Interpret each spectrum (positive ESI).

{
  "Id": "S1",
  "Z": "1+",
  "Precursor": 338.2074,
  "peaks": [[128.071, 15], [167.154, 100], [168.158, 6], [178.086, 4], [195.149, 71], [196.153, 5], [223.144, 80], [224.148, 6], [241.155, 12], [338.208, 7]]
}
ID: Ion C17H28N3O4+, likely [M+H]+ of C17H27N3O4; structure open. Class: Carboxylic acids and derivatives. Observed at 153 s.
Peaks:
  338.208 = precursor
  241.155 = C12H21N2O3+ (loss of C5H7NO)
  223.144 = C12H19N2O2+
  195.149 = C11H19N2O+
  178.086 = C10H12NO2+
  167.154 = C10H19N2+
  128.071 = C6H10NO2+

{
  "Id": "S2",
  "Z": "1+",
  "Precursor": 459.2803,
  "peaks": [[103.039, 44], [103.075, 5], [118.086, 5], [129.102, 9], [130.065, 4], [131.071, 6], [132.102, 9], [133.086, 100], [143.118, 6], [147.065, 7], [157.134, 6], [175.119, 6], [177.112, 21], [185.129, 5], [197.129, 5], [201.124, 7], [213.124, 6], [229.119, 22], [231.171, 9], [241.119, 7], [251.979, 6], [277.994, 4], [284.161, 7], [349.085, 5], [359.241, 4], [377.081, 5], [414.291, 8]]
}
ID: Likely decaethylene glycol, OCCOCCOCCOCCOCCOCCOCCOCCOCCOCCO (C20H42O11, [M+H]+). A better scan would help confirm this. Observed at 156 s.
Peaks:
  177.112 = C8H17O4+ from *CCOCCOCCOCCO
  147.065 = C6H11O4+
  133.086 = C6H13O3+ from *CCOCCOCCO
  131.071 = C6H11O3+
  103.075 = C5H11O2+
  103.039 = C4H7O3+
Possible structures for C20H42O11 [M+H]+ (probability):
  decaethylene glycol, OCCOCCOCCOCCOCCOCCOCCOCCOCCOCCO, p=79%
  not listed, p=21%

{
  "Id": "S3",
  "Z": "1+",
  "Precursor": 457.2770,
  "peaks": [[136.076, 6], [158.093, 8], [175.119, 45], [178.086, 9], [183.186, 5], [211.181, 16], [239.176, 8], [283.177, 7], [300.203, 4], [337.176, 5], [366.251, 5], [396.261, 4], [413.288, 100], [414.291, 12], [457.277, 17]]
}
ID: Precursor loses CO2 to 413.288. Low-mass fragments fit 158.093 C6H12N3O2+, 136.076 C8H10NO+. Formula candidates: C20H37N6O6+, score 0.25. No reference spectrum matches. Observed at 158 s.

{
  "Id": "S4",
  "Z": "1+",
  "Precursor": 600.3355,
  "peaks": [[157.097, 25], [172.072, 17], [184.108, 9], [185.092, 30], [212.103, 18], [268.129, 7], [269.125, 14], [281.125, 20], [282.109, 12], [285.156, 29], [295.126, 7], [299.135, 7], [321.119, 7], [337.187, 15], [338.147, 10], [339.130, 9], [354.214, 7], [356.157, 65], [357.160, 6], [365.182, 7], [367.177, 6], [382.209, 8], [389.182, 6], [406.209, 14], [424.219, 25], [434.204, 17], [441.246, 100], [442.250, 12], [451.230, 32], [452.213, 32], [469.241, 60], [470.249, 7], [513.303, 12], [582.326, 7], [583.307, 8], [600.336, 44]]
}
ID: Low-mass fragments fit 172.072 C6H10N3O3+, 157.097 C7H13N2O2+. No formula scored well. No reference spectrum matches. Observed at 164 s.

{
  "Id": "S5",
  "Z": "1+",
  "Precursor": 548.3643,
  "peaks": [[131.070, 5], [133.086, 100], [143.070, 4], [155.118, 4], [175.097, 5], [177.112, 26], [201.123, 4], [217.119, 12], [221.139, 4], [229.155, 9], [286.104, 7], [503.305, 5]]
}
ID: Best ion formula, uncertain: C24H54NO12+. Observed at 164 s.
Peaks:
  503.305 = C22H47O12+ (loss of C2H7N)
  221.139 = C10H21O5+
  177.112 = C8H17O4+
  175.097 = C8H15O4+
  143.070 = C7H11O3+
  133.086 = C6H13O3+
  131.070 = C6H11O3+

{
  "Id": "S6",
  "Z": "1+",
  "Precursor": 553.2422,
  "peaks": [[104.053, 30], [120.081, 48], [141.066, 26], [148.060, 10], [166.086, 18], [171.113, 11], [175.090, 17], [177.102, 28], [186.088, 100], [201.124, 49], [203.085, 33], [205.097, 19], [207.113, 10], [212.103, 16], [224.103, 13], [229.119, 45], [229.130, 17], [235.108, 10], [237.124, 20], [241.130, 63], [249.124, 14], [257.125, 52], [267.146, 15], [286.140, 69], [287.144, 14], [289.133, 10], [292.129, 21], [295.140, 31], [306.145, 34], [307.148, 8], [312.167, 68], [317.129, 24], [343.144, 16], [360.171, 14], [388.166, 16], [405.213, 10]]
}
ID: Low-mass fragments fit 171.113 C8H15N2O2+, 141.066 C6H9N2O2+, 120.081 C8H10N+. Commonly read as 120.081 (phenylalanine immonium), though other structures fit. Formula candidates: C25H38N4O8P+, score 0.09. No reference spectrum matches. Observed at 166 s.

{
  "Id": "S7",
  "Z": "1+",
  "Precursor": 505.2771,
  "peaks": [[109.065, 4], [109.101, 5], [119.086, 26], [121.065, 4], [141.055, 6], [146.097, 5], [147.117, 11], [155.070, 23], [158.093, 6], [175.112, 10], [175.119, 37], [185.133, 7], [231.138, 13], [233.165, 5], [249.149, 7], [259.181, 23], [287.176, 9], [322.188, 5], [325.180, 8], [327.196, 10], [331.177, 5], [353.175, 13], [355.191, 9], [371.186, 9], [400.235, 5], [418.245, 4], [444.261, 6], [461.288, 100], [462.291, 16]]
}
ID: Ion C24H37N6O6+, likely [M+H]+ of C24H36N6O6; structure open. Observed at 167 s.
Peaks:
  461.288 = C23H37N6O4+ (loss of CO2)
  444.261 = C23H34N5O4+ (loss of CH3NO2)
  418.245 = C21H32N5O4+ (loss of C3H5NO2)
  400.235 = C21H30N5O3+
  331.177 = C17H23N4O3+
  322.188 = C15H24N5O3+
  287.176 = C17H23N2O2+
  259.181 = C16H23N2O+
  249.149 = C15H21O3+
  233.165 = C14H21N2O+
  231.138 = C15H19O2+
  185.133 = C14H17+
  175.119 = C6H15N4O2+
  175.112 = C12H15O+
  158.093 = C6H12N3O2+
  155.070 = C8H11O3+
  147.117 = C11H15+
  146.097 = C10H12N+
  141.055 = C7H9O3+
  121.065 = C8H9O+
  119.086 = C9H11+
  109.101 = C8H13+
  109.065 = C7H9O+

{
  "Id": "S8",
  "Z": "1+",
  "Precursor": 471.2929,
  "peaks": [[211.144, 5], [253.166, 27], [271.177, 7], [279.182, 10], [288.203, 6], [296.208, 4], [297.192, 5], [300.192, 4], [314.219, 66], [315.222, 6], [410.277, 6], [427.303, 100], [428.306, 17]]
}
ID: Precursor loses CO2 to 427.303. No formula scored well. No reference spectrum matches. Observed at 168 s.

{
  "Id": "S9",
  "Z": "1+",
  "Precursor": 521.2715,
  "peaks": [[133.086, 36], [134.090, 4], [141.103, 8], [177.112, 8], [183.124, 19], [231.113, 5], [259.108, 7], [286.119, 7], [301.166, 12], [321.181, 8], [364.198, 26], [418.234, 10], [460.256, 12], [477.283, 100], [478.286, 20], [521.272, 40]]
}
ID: Best ion formula, uncertain: C24H37N6O7+. Observed at 168 s.
Peaks:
  521.272 = precursor
  477.283 = C23H37N6O5+ (loss of CO2)
  460.256 = C23H34N5O5+ (loss of CH3NO2)
  418.234 = C22H32N3O5+
  364.198 = C17H26N5O4+
  321.181 = C17H25N2O4+
  301.166 = C16H21N4O2+
  286.119 = C15H16N3O3+
  259.108 = C14H15N2O3+
  231.113 = C13H15N2O2+
  183.124 = C8H15N4O+
  141.103 = C7H13N2O+

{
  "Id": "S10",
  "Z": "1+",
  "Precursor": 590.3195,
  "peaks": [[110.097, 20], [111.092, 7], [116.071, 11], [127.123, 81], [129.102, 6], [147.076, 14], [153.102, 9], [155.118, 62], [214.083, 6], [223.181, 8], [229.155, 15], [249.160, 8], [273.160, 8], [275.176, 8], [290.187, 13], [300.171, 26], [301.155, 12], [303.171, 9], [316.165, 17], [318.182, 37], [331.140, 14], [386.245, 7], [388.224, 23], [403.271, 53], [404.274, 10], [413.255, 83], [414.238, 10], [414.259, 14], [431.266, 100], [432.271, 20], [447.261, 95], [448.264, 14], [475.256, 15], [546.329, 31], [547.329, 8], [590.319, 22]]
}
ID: Ion C29H44N5O8+, likely [M+H]+ of C29H43N5O8; structure open. Class: Carboxylic acids and derivatives. Observed at 169 s.
Peaks:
  590.319 = precursor
  546.329 = C28H44N5O6+ (loss of CO2)
  475.256 = C24H35N4O6+
  447.261 = C23H35N4O5+
  414.238 = C23H32N3O4+
  403.271 = C22H35N4O3+
  388.224 = C21H30N3O4+
  386.245 = C22H32N3O3+
  318.182 = C17H24N3O3+
  316.165 = C17H22N3O3+
  303.171 = C17H23N2O3+
  301.155 = C17H21N2O3+
  300.171 = C17H22N3O2+
  290.187 = C16H24N3O2+
  275.176 = C16H23N2O2+
  273.160 = C16H21N2O2+
  249.160 = C14H21N2O2+
  229.155 = C11H21N2O3+
  223.181 = C13H23N2O+
  214.083 = C8H12N3O4+
  155.118 = C8H15N2O+
  153.102 = C8H13N2O+
  147.076 = C5H11N2O3+
  129.102 = C6H13N2O+
  127.123 = C7H15N2+
  116.071 = C5H10NO2+
  111.092 = C6H11N2+
  110.097 = C7H12N+

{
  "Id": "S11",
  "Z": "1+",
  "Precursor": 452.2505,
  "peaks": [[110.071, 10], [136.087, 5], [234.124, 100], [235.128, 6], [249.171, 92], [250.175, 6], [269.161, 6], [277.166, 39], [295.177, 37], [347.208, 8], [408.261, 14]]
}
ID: Best ion formula, uncertain: C21H34N5O6+. Observed at 170 s.
Peaks:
  408.261 = C20H34N5O4+ (loss of CO2)
  347.208 = C18H27N4O3+
  295.177 = C14H23N4O3+
  277.166 = C14H21N4O2+
  269.161 = C12H21N4O3+
  249.171 = C13H21N4O+
  234.124 = C12H16N3O2+
  136.087 = C7H10N3+
  110.071 = C5H8N3+

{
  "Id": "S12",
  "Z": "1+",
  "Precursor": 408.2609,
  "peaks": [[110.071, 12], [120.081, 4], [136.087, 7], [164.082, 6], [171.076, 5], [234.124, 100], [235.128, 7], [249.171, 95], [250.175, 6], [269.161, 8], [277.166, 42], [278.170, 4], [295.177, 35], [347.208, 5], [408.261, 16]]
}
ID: Ion C20H34N5O4+, likely [M+H]+ of C20H33N5O4; structure open. Observed at 170 s.
Peaks:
  408.261 = precursor
  347.208 = C18H27N4O3+ (loss of C2H7NO)
  295.177 = C14H23N4O3+
  277.166 = C14H21N4O2+
  269.161 = C12H21N4O3+
  249.171 = C13H21N4O+
  234.124 = C12H16N3O2+
  171.076 = C7H11N2O3+
  164.082 = C8H10N3O+
  136.087 = C7H10N3+
  120.081 = C8H10N+
  110.071 = C5H8N3+

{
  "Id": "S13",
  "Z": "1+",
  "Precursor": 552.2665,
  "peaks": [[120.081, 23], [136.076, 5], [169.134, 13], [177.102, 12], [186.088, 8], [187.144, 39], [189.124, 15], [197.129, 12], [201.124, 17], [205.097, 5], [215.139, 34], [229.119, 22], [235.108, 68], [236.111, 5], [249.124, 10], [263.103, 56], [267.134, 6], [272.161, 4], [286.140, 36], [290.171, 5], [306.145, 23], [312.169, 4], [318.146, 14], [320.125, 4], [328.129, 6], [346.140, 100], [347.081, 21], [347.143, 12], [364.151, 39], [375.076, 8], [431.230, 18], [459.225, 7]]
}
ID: Best ion formula, uncertain: C25H38N5O9+. Observed at 171 s.
Peaks:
  459.225 = C23H31N4O6+ (loss of C2H7NO3)
  431.230 = C22H31N4O5+
  364.151 = C17H22N3O6+
  346.140 = C17H20N3O5+
  328.129 = C17H18N3O4+
  320.125 = C15H18N3O5+
  318.146 = C16H20N3O4+
  306.145 = C15H20N3O4+
  290.171 = C12H24N3O5+
  286.140 = C12H20N3O5+
  272.161 = C12H22N3O4+
  267.134 = C13H19N2O4+
  263.103 = C13H15N2O4+
  249.124 = C13H17N2O3+
  235.108 = C12H15N2O3+
  229.119 = C10H17N2O4+
  215.139 = C10H19N2O3+
  205.097 = C11H13N2O2+
  201.124 = C9H17N2O3+
  197.129 = C10H17N2O2+
  189.124 = C8H17N2O3+
  187.144 = C9H19N2O2+
  186.088 = C7H12N3O3+
  177.102 = C10H13N2O+
  169.134 = C9H17N2O+
  136.076 = C8H10NO+
  120.081 = C8H10N+

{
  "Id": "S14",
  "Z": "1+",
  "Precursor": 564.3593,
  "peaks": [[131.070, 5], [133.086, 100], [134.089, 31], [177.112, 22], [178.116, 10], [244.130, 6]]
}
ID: Likely dodecaethylene glycol, OCCOCCOCCOCCOCCOCCOCCOCCOCCOCCOCCOCCO (C24H50O13, [M+NH4]+). Observed at 171 s.
Peaks:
  177.112 = C8H17O4+ from *CCOCCOCCOCCO
  133.086 = C6H13O3+ from *CCOCCOCCO
  131.070 = C6H11O3+
Possible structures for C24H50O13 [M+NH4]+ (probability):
  dodecaethylene glycol, OCCOCCOCCOCCOCCOCCOCCOCCOCCOCCOCCOCCO, p=88%
  not listed, p=12%

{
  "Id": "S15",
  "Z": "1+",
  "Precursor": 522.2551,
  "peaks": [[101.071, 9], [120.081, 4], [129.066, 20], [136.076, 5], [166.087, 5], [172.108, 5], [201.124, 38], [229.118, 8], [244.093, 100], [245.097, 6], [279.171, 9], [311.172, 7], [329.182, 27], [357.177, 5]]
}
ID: Ion C24H36N5O8+, likely [M+H]+ of C24H35N5O8; structure open. Observed at 176 s.
Peaks:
  357.177 = C15H25N4O6+
  329.182 = C14H25N4O5+
  311.172 = C14H23N4O4+
  279.171 = C15H23N2O3+
  244.093 = C9H14N3O5+
  229.118 = C10H17N2O4+
  201.124 = C9H17N2O3+
  172.108 = C7H14N3O2+
  166.087 = C9H12NO2+
  136.076 = C8H10NO+
  129.066 = C5H9N2O2+
  120.081 = C8H10N+
  101.071 = C4H9N2O+

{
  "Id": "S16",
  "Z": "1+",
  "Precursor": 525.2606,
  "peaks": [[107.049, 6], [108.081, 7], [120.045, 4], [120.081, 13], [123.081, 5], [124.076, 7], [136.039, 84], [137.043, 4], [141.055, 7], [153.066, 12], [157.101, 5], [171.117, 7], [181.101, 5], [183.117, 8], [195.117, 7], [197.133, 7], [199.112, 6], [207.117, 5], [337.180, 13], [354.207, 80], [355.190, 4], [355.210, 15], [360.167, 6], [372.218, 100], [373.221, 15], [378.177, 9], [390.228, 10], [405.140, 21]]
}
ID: Low-mass fragments fit 171.117 C13H15+, 153.066 C7H9N2O2+, 141.055 C7H9O3+, 124.076 C7H10NO+, 120.081 C8H10N+, 108.081 C7H10N+, 107.049 C7H7O+. No formula scored well. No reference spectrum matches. Observed at 182 s.

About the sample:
Species: Lysobacter sp. YR284
Acquired on: Q Exactive
Strain: Lysobacter sp. YR284
Material: culture supernatant
Medium: R2A
Extract: methanol-water (1:1)
Method: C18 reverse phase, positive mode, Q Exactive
Project: Populus trees 153 microbial isolates
Accession: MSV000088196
